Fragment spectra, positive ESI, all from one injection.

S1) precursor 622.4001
87.045 13 C4H7O2+
89.060 93 C4H9O2+
90.063 5
103.076 100 C5H11O2+
104.079 6
117.091 6 C6H13O2+
131.070 4 C6H11O3+
133.086 62 C6H13O3+
134.089 5
147.101 33 C7H15O3+
177.112 18 C8H17O4+
221.138 3
605.374 5 C27H57O14+
622.401 4 C27H60NO14+ precursor
Tentatively COCCOCCOCCOCCOCCOCCOCCOCCOCCOCCOCCOCCOCCO (C27H56O14, [M+NH4]+). Likely class: Organooxygen compounds. Estimated probability 0.65. RT = 176 s.
Candidates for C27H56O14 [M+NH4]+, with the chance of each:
- COCCOCCOCCOCCOCCOCCOCCOCCOCCOCCOCCOCCOCCO (0.65)
- something else (0.35)

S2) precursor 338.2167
87.045 42 C4H7O2+
89.060 100 C4H9O2+
111.044 9 C6H7O2+
133.086 63 C6H13O3+
149.071 15
155.070 24
173.081 17
177.112 33 C8H17O4+
187.096 58
192.077 13
217.107 19
261.133 34 C12H21O6+
283.175 16 C12H27O7+
293.159 10 C13H25O7+
Best ion formula, uncertain: C15H32NO7+. This ion alone may not settle the call. Estimated probability 0.59. RT = 171 s

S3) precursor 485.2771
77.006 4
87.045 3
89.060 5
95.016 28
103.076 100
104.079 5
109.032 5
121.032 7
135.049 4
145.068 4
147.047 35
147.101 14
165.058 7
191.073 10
Candidate ion formulas, none certain: C22H45O9S+ (93% of fragment height); C26H45O4S2+ (93% of fragment height). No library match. RT = 175 s

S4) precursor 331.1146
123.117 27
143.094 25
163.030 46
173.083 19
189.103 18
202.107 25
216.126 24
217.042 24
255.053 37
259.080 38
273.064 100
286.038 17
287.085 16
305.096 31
No confident formula. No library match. RT = 174 s

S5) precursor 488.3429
87.045 7 C4H7O2+
89.060 36 C4H9O2+
103.076 100 C5H11O2+
104.079 3
107.071 2
131.070 3
133.086 27 C6H13O3+
147.101 40 C7H15O3+
149.071 7
177.112 7 C8H17O4+
193.097 39
194.100 4
341.216 9 C15H33O8+
488.343 42 C22H50NO10+ precursor
The ion is C22H50NO10+. Likely class: Organooxygen compounds. This scan alone may not settle the call. Estimated probability 0.93. RT = 174 s

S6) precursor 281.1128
89.060 52 C4H9O2+
101.060 4
107.070 33 C4H11O3+
133.086 13 C6H13O3+
147.055 10 C8H7N2O+
149.071 5 C8H9N2O+
175.050 16 C9H7N2O2+
193.061 6 C9H9N2O3+
193.097 26 C10H13N2O2+
219.076 100 C11H11N2O3+
220.079 15
237.087 40 C11H13N2O4+
238.090 6
239.089 5
Best ion formula, uncertain: C13H17N2O5+. This scan alone may not settle the call. Estimated probability 0.73. RT = 175 s.
Candidates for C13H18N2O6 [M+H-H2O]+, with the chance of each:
- Cc1ccc(NC(=O)OCCO)cc1NC(=O)OCCO (0.21)
- something else (0.79)

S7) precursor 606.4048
87.045 12 C4H7O2+
89.060 93 C4H9O2+
103.076 100 C5H11O2+
104.080 7
117.092 6 C6H13O2+
131.072 4 C6H11O3+
133.086 72 C6H13O3+
134.091 4
147.101 45 C7H15O3+
177.112 23 C8H17O4+
221.142 4
561.347 9 C25H53O13+
562.360 4
606.405 37 C27H60NO13+ precursor
C27H60NO13+; most likely C27H56O13 as [M+NH4]+. No structure assigned. Likely class: Organooxygen compounds. Estimated probability 0.73. RT = 173 s.
Candidates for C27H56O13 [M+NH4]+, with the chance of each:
- CCOCCOCCOCCOCCOCCOCCOCCOCCOCCOCCOCCOCCOC (0.40)
- CCCOCCOCCOCCOCCOCCOCCOCCOCCOCCOCCOCCOCCO (0.06)
- something else (0.54)

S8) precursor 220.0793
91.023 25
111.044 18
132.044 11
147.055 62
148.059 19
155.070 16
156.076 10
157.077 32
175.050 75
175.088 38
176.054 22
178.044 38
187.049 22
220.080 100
Best ion formula, uncertain: C11H11N2O3+. What was isolated is the M+1 isotope of that ion. Estimated probability 0.89. RT = 172 s

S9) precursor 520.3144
77.006 3
89.060 3
95.016 10 C2H7O2S+
103.076 100 C5H11O2+
104.079 6
121.032 4
135.047 5 C5H11O2S+
147.047 37 C6H11O2S+
147.101 29 C7H15O3+
148.049 3
165.058 4 C6H13O3S+
179.073 4 C7H15O3S+
191.073 18 C8H15O3S+
235.099 10
Best ion formula, uncertain: C22H50NO10S+. Estimated probability 0.85. RT = 175 s

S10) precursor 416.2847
89.060 12 C4H9O2+ from *COCCOC
103.076 100 C5H11O2+ from *CCOCCOC
104.079 6
123.092 7
133.086 8 C6H13O3+ from *COCCOCCOC
147.101 42 C7H15O3+ from *CCOCCOCCOC
148.105 4
149.071 4
167.081 4
193.097 3
315.145 4
316.147 3
399.259 3
416.284 10 C18H42NO9+ precursor
[M+NH4]+ of C18H38O9, probably COCCOCCOCCOCCOCCOCCOCCOCCOC. Likely class: Organooxygen compounds. Estimated probability 0.78. RT = 171 s.
Candidates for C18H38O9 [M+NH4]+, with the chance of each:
- COCCOCCOCCOCCOCCOCCOCCOCCOC (0.78)
- something else (0.22)

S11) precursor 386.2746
89.060 25 C4H9O2+
103.076 100 C5H11O2+
104.079 7
117.091 80 C6H13O2+
118.094 6
123.092 2
133.086 11 C6H13O3+
147.101 38 C7H15O3+
148.105 3
161.117 20 C8H17O3+
177.112 3
343.163 4
369.247 9 C17H37O8+
386.274 18 C17H40NO8+ precursor
Tentatively 1,3-bis[2-[2-(2-methoxyethoxy)ethoxy]ethoxy]propane, COCCOCCOCCOCCCOCCOCCOCCOC or a related isomer (C17H36O8, [M+NH4]+). Likely class: Organooxygen compounds. Estimated probability 0.51. RT = 177 s

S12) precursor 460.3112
89.060 6 C4H9O2+ from *COCCOC
103.076 100 C5H11O2+ from *CCOCCOC
104.079 6
117.091 2
133.086 4 C6H13O3+ from *COCCOCCOC
147.101 37 C7H15O3+ from *CCOCCOCCOC
148.105 3
443.285 2
460.311 12 C20H46NO10+ precursor
[M+NH4]+ of C20H42O10, probably COCCOCCOCCOCCOCCOCCOCCOCCOCCOC. Likely class: Organooxygen compounds. Estimated probability 0.74. RT = 173 s.
Candidates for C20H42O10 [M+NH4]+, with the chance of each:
- COCCOCCOCCOCCOCCOCCOCCOCCOCCOC (0.74)
- something else (0.26)

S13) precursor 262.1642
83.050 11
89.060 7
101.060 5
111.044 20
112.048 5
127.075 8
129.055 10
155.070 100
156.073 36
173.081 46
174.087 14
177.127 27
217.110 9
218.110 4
Best ion formula, uncertain: C12H24NO5+. This scan alone may not settle the call. RT = 177 s

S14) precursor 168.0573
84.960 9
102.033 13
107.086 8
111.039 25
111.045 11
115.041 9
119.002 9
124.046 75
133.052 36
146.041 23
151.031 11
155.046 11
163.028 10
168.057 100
Best ion formula, uncertain: C9H11ClN+. Possibly formed in the source. Some main peaks are unassigned, so the spectrum may be mixed. RT = 178 s

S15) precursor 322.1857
83.050 5 C5H7O+
89.060 7 C4H9O2+
101.060 3
111.044 17 C6H7O2+
129.055 5 C6H9O3+
155.070 100
156.073 11
173.081 66
174.084 7
217.107 36 C10H17O5+
218.110 5
261.133 11 C12H21O6+
305.159 97 C14H25O7+
306.162 19
Tentatively 1,4,7,10,13-pentaoxacyclononadecane-14,19-dione, O=C1CCCCC(=O)OCCOCCOCCOCCO1 (C14H24O7, [M+NH4]+). Estimated probability 0.52. RT = 178 s.
Candidates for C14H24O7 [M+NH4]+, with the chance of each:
- 1,4,7,10,13-pentaoxacyclononadecane-14,19-dione, O=C1CCCCC(=O)OCCOCCOCCOCCO1 (0.52)
- something else (0.48)

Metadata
Source: Homo sapiens
MS platform: Q Exactive
Study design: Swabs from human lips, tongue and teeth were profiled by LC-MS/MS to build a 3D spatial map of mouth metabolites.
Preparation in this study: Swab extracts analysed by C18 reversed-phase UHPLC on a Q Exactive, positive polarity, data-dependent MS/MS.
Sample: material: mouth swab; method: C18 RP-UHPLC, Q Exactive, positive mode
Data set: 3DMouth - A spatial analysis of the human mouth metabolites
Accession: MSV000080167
